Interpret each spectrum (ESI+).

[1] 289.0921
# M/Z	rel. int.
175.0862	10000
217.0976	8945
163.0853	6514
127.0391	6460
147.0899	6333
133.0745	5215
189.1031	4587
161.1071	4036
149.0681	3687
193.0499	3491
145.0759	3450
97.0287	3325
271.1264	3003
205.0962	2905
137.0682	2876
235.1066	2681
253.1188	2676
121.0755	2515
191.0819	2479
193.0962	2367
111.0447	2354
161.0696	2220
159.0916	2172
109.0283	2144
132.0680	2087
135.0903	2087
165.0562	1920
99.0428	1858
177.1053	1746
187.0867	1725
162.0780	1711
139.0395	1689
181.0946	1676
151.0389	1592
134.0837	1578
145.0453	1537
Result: Composition C12H17O8+; not identified further. This scan alone may not settle the call. Much of the strong signal is not assigned to this ion. Retention time: 0.3 min.

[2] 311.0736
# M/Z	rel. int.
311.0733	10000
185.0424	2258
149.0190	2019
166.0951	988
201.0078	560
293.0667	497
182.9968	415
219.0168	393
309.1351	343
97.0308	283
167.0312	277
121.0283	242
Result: Tentative composition C12H16NaO8+. This ion alone may not settle the call. Retention time: 0.5 min.

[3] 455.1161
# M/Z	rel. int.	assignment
455.1165	10000	C18H24NaO12+ precursor
311.0656	968
293.0628	905	C12H14NaO7+
329.0860	449	C14H17O9+
Result: Ion C18H24NaO12+, likely [M+Na]+ of C18H24O12; structure open. Retention time: 0.7 min.
Structure candidates for C18H24O12 [M+Na]+, most likely first: Griselinoside, COC(=O)C1=COC(OC2OC(CO)C(O)C(O)C2O)C2C(C(=O)OC)CC(=O)C12 0.40; Asperulosidic acid, CC(=O)OCC1=CC(O)C2C(C(=O)O)=COC(OC3OC(CO)C(O)C(O)C3O)C12 0.17; COC(=O)C1=COC(OC2OC(CO)C(O)C(O)C2O)C2CCC(=O)C12C(=O)OC 0.07; not listed 0.36

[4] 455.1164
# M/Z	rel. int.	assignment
455.1167	10000	C18H24NaO12+ precursor
293.0625	704	C12H14NaO7+
311.0764	229	C14H15O8+
109.0284	188	C6H5O2+
127.0373	148	C4H8NaO3+
294.0616	137
Result: Ion C18H24NaO12+, likely [M+Na]+ of C18H24O12; structure open. This scan alone may not settle the call. Retention time: 0.7 min.
Structure candidates for C18H24O12 [M+Na]+, most likely first: Griselinoside, COC(=O)C1=COC(OC2OC(CO)C(O)C(O)C2O)C2C(C(=O)OC)CC(=O)C12 0.19; Asperulosidic acid, CC(=O)OCC1=CC(O)C2C(C(=O)O)=COC(OC3OC(CO)C(O)C(O)C3O)C12 0.06; not listed 0.75

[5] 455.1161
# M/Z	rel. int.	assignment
455.1170	10000	C18H24NaO12+ precursor
293.0613	636	C12H14NaO7+
311.0735	392
127.0381	185	C6H7O3+
109.0296	161
Result: Ion C18H24NaO12+, likely [M+Na]+ of C18H24O12; structure open. This scan alone may not settle the call. Retention time: 0.8 min.
Structure candidates for C18H24O12 [M+Na]+, most likely first: Griselinoside, COC(=O)C1=COC(OC2OC(CO)C(O)C(O)C2O)C2C(C(=O)OC)CC(=O)C12 0.19; Asperulosidic acid, CC(=O)OCC1=CC(O)C2C(C(=O)O)=COC(OC3OC(CO)C(O)C(O)C3O)C12 0.06; not listed 0.75

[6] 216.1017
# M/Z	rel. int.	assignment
201.0786	10000	C12H11NO2+•
216.1024	3347	C13H14NO2+ precursor
200.0716	2173
202.0807	837
184.0761	699	C12H10NO+
154.0651	369
123.0447	330
91.0550	289
182.0592	289
Result: Ion C13H14NO2+, likely [M+H]+ of C13H13NO2; structure open. Retention time: 0.9 min.

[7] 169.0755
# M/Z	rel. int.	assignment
169.0756	10000	C11H9N2+ precursor
115.0540	2362	C9H7+
142.0654	979	C10H8N+
116.0567	345
140.0472	220
84.9588	200
141.0580	149
143.0647	135
Result: [M+H]+ of C11H8N2; best candidate, uncertain: Norharman, c1ccc2c(c1)[nH]c1cnccc12. Class: Indoles and derivatives. Retention time: 3.0 min.
Structure candidates for C11H8N2 [M+H]+, most likely first: Norharman, c1ccc2c(c1)[nH]c1cnccc12 0.58; 5-Carboline, c1ccc2c(c1)[nH]c1ccncc12 0.05; not listed 0.37

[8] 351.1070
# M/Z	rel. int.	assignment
177.0545	10000	C10H9O3+
145.0283	7856	C9H5O2+
117.0328	1637	C8H5O+
149.0591	1174	C9H9O2+
178.0595	812
146.0305	777
351.1093	528	C17H19O8+ precursor
111.0461	504
134.0362	492
Result: Composition C17H19O8+; not identified further. Retention time: 3.9 min.
Structure candidates, most likely first: 3-O-Feruloylquinic acid, COc1cc(C=CC(=O)OC2CC(O)(C(=O)O)CC(O)C2O)ccc1O as [M+H-H2O]+ 0.30; 3-Feruloyl-1,5-quinolactone, COc1cc(C=CC(=O)OC2CC3(O)CC(OC3=O)C2O)ccc1O as [M+H]+ 0.10; 4-Feruloyl-1,5-quinolactone, COc1cc(C=CC(=O)OC2C(O)CC3(O)CC2OC3=O)ccc1O as [M+H]+ 0.08; 4-Feruloylquinic acid, COc1cc(C=CC(=O)OC2C(O)CC(O)(C(=O)O)CC2O)ccc1O as [M+H-H2O]+ 0.07; COc1cc(C=CC(=O)OC2CC(C(=O)O)=CC(O)C2O)ccc1O as [M+H]+ 0.04; not listed 0.41

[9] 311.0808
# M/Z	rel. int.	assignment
156.0763	10000	C6H10N3O2+ (*Nc1cc(OC)nc(OC)n1)
108.0442	3911	C6H6NO+
156.0110	3320	C6H6NO2S+ (*S(=O)(=O)c1ccc(N)cc1)
311.0809	1569	C12H15N4O4S+ precursor
154.0605	1216	C6H8N3O2+ (*Nc1cc(OC)nc(OC)n1)
245.1036	989	C12H13N4O2+
92.0492	908	C6H6N+ (*c1ccc(N)cc1)
173.0575	826
218.0222	756	C6H8N3O4S+ (*S(=O)(=O)Nc1cc(OC)nc(OC)n1)
155.0683	628
157.0782	609
141.0526	488
230.0791	443
127.0501	390
157.0479	340
110.0601	203
109.0466	196
157.0129	171
93.0555	131
236.0327	116
126.0657	115
158.0070	113
124.0498	102
Result: Likely Sulfadimethoxine, COc1cc(NS(=O)(=O)c2ccc(N)cc2)nc(OC)n1 (C12H14N4O4S, [M+H]+). Class: Benzene and substituted derivatives. Retention time: 4.3 min.
Structure candidates for C12H14N4O4S [M+H]+, most likely first: Sulfadimethoxine, COc1cc(NS(=O)(=O)c2ccc(N)cc2)nc(OC)n1 0.79; sulphamoprine, COc1cc(OC)nc(NS(=O)(=O)c2ccc(N)cc2)n1 0.09; Sulfadoxine, COc1ncnc(NS(=O)(=O)c2ccc(N)cc2)c1OC 0.05; not listed 0.07

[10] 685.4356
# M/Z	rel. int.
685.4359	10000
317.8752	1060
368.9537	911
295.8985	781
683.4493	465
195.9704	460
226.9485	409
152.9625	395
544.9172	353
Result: Tentative composition C42H63NaO4P+. This ion alone may not settle the call. Retention time: 11.7 min.

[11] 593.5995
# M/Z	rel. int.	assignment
310.3105	10000	C20H40NO+
327.3372	3828	C20H43N2O+
311.3157	2350
368.9538	2150
195.9698	1511
436.9403	1364
235.9639	1106
593.5939	1091	C38H77N2O2+ precursor
309.3300	1082
386.9599	1058
263.9565	682
158.9637	586
312.3179	553
328.3397	419
331.9445	386
213.9825	381
Result: [M+H]+ of C38H76N2O2; probably CCCCCCCCCCCCCCCCCC(=O)NCCNC(=O)CCCCCCCCCCCCCCCCC or a near isomer. Retention time: 11.9 min.
Structure candidates for C38H76N2O2 [M+H]+, most likely first: CCCCCCCCCCCCCCCCCC(=O)NCCNC(=O)CCCCCCCCCCCCCCCCC 0.74; not listed 0.26

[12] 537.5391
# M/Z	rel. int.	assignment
282.2790	10000	C18H36NO+
299.3057	2612	C18H39N2O+
281.2955	1967	C18H37N2+
283.2825	1775
300.3130	420
284.2882	412
310.3080	257
237.9826	212
Result: [M+H]+ of C34H68N2O2; a weak lead is N-[2-(hexadecanoylamino)ethyl]hexadecanamide, CCCCCCCCCCCCCCCC(=O)NCCNC(=O)CCCCCCCCCCCCCCC or something close to it. Class: Fatty Acyls. Retention time: 11.9 min.
Structure candidates for C34H68N2O2 [M+H]+, most likely first: N-[2-(hexadecanoylamino)ethyl]hexadecanamide, CCCCCCCCCCCCCCCC(=O)NCCNC(=O)CCCCCCCCCCCCCCC 0.68; not listed 0.32

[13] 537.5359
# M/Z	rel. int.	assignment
282.2789	10000	C18H36NO+
283.2823	1998
299.3064	1750	C18H39N2O+
281.2950	1122	C18H37N2+
300.3078	308
537.5421	285
284.2857	263
254.2479	127
195.9720	104
Result: [M+H]+ of C34H68N2O2; a weak lead is N-[2-(hexadecanoylamino)ethyl]hexadecanamide, CCCCCCCCCCCCCCCC(=O)NCCNC(=O)CCCCCCCCCCCCCCC or something close to it. Class: Fatty Acyls. Retention time: 12.0 min.
Structure candidates for C34H68N2O2 [M+H]+, most likely first: N-[2-(hexadecanoylamino)ethyl]hexadecanamide, CCCCCCCCCCCCCCCC(=O)NCCNC(=O)CCCCCCCCCCCCCCC 0.68; not listed 0.32

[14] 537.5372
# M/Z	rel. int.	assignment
282.2794	10000	C18H36NO+
283.2818	2216
299.3046	1298	C18H39N2O+
281.2952	1211	C18H37N2+
537.5294	408	C34H69N2O2+ precursor
300.3103	387
152.9640	350
195.9746	334
Result: [M+H]+ of C34H68N2O2; a weak lead is N-[2-(hexadecanoylamino)ethyl]hexadecanamide, CCCCCCCCCCCCCCCC(=O)NCCNC(=O)CCCCCCCCCCCCCCC or something close to it. Retention time: 12.1 min.
Structure candidates for C34H68N2O2 [M+H]+, most likely first: N-[2-(hexadecanoylamino)ethyl]hexadecanamide, CCCCCCCCCCCCCCCC(=O)NCCNC(=O)CCCCCCCCCCCCCCC 0.68; not listed 0.32

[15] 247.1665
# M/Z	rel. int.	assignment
124.0864	10000	C6H10N3+
148.0856	3013	C8H10N3+
165.1138	1118	C8H13N4+
125.0882	929
107.0598	818	C6H7N2+
149.0883	284
83.0627	260
189.1196	186
Result: Tentative composition C12H19N6+. Retention time: 13.2 min.

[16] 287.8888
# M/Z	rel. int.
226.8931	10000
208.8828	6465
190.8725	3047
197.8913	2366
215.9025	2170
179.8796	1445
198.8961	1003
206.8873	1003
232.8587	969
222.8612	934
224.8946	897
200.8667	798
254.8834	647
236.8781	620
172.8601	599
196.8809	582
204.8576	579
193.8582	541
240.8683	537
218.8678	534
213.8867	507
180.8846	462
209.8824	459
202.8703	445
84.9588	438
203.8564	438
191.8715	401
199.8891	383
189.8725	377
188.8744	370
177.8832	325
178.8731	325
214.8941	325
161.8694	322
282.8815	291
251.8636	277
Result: Reads as inorganic or metal-containing ion. Retention time: 13.3 min.

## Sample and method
Source given for the study: food metagenome
Mass spectrometer: maXis
This injection: material: food and beverage; extract: ethanol; method: C18 RP-UHPLC, Bruker maXis Impact Q-TOF, positive mode LC-MS/MS
Dataset: Global Foodomics dataset 3500
